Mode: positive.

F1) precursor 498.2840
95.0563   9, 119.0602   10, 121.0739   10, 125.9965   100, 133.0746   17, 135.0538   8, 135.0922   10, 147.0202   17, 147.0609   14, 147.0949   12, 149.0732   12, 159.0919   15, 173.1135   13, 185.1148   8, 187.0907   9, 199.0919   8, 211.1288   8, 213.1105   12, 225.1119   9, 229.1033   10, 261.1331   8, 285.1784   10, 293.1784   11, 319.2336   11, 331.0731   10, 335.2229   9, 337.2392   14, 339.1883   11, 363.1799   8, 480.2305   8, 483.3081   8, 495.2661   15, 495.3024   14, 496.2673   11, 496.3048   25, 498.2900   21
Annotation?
By mass alone: 159.0919 C10H11N2+, 135.0922 C8H11N2+, 119.0602 C7H7N2+. Retention 225 s.

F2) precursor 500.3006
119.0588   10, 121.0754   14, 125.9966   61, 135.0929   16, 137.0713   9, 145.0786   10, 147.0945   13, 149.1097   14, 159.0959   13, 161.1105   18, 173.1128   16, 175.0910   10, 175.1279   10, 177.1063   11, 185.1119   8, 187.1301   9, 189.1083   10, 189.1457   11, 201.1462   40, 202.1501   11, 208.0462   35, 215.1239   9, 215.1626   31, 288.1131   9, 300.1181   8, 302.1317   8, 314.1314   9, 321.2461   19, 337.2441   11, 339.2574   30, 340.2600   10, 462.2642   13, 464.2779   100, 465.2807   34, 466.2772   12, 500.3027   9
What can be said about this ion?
Precursor loses 2 H2O to 464.2779. By mass alone: 137.0713 C7H9N2O+. Retention 232 s.

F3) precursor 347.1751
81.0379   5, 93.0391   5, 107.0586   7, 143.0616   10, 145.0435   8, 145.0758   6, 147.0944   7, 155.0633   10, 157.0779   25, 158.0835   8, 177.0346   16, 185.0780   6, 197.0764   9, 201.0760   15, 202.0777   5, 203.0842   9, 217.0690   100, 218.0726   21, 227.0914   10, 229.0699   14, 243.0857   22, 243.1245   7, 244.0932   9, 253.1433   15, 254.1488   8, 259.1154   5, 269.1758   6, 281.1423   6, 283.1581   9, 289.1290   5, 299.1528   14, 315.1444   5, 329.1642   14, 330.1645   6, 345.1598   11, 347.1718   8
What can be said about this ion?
Precursor loses H2O to 329.1642. By mass alone: 145.0758 C9H9N2+. Retention 237 s.

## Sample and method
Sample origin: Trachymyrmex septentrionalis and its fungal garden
Instrument: impact HD
Chamber: top
Extract: dichloromethane:methanol 2:1
Material: fungus garden
Latitude and longitude as deposited: 34.70 N, 78.62 W
Title: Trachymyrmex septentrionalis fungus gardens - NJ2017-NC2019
